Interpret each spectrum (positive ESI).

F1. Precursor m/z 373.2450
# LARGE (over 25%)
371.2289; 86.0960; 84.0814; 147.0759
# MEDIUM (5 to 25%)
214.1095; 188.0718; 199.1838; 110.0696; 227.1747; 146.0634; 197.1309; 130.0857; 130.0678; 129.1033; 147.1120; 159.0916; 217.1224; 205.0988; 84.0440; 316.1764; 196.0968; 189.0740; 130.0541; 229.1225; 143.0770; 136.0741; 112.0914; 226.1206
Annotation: Ion C17H33N4O5+, likely [M+H]+ of C17H32N4O5; structure open. Confidence 0.77. Eluted at 84 s.
Assigned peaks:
m/z 229.1225 C15H17O2+
m/z 227.1747 C12H23N2O2+
m/z 217.1224 C14H17O2+
m/z 205.0988 C11H13N2O2+
m/z 196.0968 C10H14NO3+
m/z 188.0718 C11H10NO2+
m/z 159.0916 C10H11N2+
m/z 147.1120 C6H15N2O2+
m/z 147.0759 C5H11N2O3+
m/z 130.0857 C6H12NO2+
m/z 129.1033 C6H13N2O+
m/z 86.0960 C5H12N+
m/z 84.0814 C5H10N+
m/z 84.0440 C4H6NO+

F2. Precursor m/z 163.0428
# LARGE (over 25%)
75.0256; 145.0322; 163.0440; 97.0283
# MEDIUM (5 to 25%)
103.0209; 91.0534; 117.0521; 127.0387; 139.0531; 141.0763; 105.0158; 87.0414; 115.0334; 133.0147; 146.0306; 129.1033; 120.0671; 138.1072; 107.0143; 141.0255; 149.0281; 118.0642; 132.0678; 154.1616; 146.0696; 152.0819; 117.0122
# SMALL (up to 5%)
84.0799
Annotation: Ion C6H11O3S+, likely [M+H]+ of C6H10O3S; structure open. Confidence 0.78. Eluted at 134 s.
Assigned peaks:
m/z 163.0440 C6H11O3S+ (precursor)
m/z 145.0322 C6H9O2S+ loss of H2O
m/z 127.0387 C6H7O3+ loss of H4S
m/z 103.0209 C4H7OS+ loss of C2H4O2
m/z 97.0283 C5H5O2+ loss of CH6OS
m/z 75.0256 C3H7S+ loss of C3H4O3

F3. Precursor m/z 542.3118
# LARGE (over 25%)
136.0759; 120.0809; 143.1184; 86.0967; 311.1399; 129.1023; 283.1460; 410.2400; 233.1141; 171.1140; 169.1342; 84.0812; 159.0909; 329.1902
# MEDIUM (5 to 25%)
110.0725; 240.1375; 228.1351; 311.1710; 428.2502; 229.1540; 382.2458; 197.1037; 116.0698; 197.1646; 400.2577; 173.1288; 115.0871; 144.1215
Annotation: Small ions: 169.1342 C9H17N2O+, 143.1184 C7H15N2O+, 120.0809 C8H10N+, 116.0698 C5H10NO2+, 115.0871 C5H11N2O+, 86.0967 C5H12N+, 84.0812 C5H10N+. Often a marker: 120.0809 (phenylalanine immonium), 86.0967 (leucine or isoleucine immonium), 84.0812 (lysine or pipecolate immonium); isomers are possible. Eluted at 152 s.

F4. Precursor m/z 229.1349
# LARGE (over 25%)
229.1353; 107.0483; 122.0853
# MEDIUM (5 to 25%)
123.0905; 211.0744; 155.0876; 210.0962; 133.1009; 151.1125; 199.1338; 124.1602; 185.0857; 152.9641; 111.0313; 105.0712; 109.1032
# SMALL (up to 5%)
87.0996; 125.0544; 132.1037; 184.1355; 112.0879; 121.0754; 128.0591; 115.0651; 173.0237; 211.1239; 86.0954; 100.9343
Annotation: Ion formula probably C14H17N2O+. This scan alone may not settle the call. Eluted at 180 s.

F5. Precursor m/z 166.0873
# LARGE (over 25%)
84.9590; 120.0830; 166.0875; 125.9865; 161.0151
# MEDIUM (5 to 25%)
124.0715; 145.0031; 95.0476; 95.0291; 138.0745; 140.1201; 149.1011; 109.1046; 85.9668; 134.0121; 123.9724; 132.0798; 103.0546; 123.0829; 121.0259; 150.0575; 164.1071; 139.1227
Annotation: Small ions: 103.0546 C8H7+. Eluted at 252 s.

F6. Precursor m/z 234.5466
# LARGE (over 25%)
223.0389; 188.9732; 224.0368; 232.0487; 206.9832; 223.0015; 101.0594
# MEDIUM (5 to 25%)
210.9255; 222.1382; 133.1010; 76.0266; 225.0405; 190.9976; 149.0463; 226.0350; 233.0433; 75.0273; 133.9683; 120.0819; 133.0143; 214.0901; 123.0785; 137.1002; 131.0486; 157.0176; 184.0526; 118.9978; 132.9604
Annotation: Not annotated. Eluted at 328 s.

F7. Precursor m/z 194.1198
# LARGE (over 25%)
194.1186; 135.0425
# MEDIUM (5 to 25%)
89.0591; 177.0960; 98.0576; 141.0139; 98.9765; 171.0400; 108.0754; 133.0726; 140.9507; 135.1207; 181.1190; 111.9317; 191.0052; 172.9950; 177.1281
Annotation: Small ions: 89.0591 C4H9O2+. Often a marker: 89.0591 (polyethylene glycol unit); isomers are possible. Eluted at 348 s.

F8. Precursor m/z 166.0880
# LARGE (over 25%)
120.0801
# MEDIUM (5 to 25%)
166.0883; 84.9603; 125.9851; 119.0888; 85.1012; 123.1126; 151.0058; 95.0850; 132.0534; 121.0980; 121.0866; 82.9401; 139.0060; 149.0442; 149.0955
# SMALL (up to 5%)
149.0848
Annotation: [M+H]+ of C9H11NO2, probably Phenylalanine, NC(Cc1ccccc1)C(=O)O. Confidence 0.86. Eluted at 355 s.
Assigned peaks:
m/z 166.0883 C9H12NO2+ (precursor)
m/z 120.0801 C8H10N+ phenylalanine immonium
m/z 95.0850 C7H11+ loss of C2HNO2
Candidates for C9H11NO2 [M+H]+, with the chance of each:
Phenylalanine, NC(Cc1ccccc1)C(=O)O 0.86
none of these 0.14

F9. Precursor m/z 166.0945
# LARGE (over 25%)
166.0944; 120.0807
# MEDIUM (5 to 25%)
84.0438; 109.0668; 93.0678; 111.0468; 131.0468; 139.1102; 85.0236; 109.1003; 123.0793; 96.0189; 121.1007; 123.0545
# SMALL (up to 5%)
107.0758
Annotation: Small ions: 84.0438 C4H6NO+. Often a marker: 84.0438 (glutamate or glutamine fragment); isomers are possible. Eluted at 597 s.

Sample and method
Species: Eggerthella lenta
MS platform: maXis
Preparation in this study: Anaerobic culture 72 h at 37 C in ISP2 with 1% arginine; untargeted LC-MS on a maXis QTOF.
Sample metadata: medium: ISP2 with 1% arginine; time: 72 h; strain: DSM2243UCSF; method: maXis; setting: anaerobic, 37 C
Project: UCSF E lenta cultures of 30 isolates
